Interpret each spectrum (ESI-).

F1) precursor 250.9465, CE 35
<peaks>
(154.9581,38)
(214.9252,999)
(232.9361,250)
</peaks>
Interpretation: Reads as inorganic or metal-containing ion. It comes off at 16.0 min.

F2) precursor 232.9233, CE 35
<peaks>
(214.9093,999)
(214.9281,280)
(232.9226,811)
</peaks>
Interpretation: Reads as inorganic or metal-containing ion. It comes off at 16.0 min.

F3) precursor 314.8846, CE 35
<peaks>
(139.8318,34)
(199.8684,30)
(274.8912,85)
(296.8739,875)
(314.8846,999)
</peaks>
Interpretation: Reads as inorganic or metal-containing ion. It comes off at 16.0 min.

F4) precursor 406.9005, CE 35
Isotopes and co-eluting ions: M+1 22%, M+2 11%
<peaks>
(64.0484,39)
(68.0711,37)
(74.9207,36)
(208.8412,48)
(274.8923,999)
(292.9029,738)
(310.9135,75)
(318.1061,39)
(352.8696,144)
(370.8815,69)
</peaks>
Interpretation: Reads as inorganic or metal-containing ion. It comes off at 16.0 min.

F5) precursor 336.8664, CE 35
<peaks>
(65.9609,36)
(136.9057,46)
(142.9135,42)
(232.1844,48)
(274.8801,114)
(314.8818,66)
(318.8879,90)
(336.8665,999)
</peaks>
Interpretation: Reads as inorganic or metal-containing ion. It comes off at 16.1 min.

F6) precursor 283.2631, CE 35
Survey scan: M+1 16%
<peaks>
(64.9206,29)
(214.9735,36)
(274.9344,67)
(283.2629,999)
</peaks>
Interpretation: Composition C18H35O2-; not identified further. It comes off at 16.1 min.

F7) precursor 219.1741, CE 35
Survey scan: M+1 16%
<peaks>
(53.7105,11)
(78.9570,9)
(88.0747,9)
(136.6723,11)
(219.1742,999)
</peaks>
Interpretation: Best ion formula, uncertain: C15H23O-. A better scan would help confirm this. It comes off at 16.1 min.

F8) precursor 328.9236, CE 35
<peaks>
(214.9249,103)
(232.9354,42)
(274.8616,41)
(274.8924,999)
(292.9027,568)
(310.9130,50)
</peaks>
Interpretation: Reads as inorganic or metal-containing ion. It comes off at 16.2 min.

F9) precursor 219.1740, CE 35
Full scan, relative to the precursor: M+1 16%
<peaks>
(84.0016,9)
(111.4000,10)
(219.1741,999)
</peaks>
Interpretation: Best ion formula, uncertain: C15H23O-. A better scan would help confirm this. It comes off at 16.6 min.

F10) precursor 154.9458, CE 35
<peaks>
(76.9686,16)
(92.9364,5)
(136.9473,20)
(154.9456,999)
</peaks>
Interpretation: Reads as inorganic or metal-containing ion. A better scan would help confirm this. It comes off at 16.6 min.

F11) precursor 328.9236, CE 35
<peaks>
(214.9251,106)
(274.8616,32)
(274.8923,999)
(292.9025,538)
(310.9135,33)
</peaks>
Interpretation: Reads as inorganic or metal-containing ion. It comes off at 16.6 min.

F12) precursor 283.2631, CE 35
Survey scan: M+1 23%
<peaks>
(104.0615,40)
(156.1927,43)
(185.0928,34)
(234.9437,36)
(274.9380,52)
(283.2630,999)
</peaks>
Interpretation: Best ion formula, uncertain: C18H35O2-. It comes off at 16.7 min.

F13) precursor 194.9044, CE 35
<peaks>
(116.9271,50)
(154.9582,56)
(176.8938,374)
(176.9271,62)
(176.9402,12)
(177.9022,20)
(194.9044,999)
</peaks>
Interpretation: Reads as inorganic or metal-containing ion. It comes off at 16.7 min.

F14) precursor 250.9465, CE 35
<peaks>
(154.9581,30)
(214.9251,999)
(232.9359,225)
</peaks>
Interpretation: Reads as inorganic or metal-containing ion. It comes off at 16.8 min.

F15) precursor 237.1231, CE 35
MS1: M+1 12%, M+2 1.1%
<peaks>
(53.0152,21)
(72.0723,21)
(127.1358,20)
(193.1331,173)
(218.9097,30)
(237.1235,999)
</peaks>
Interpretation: Mass differences fit CO2 to 193.1331. By mass alone: 53.0152 C2HN2-. It comes off at 16.8 min.

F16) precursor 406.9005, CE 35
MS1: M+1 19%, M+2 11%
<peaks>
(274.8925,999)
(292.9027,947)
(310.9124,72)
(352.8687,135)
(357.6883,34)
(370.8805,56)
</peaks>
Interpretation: Reads as inorganic or metal-containing ion. It comes off at 16.9 min.

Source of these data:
Organism or sample type: Mus musculus
Instrument: Thermo Q Exactive Orbitrap
Sample metadata: method: HILIC, polarity switching, 13C-glucose tracing; material: placenta; genotype: Akita (diabetic dam); chromatography: HILIC; SeQuant ZIC-HILIC (150 x 2.1mm,5um)
Data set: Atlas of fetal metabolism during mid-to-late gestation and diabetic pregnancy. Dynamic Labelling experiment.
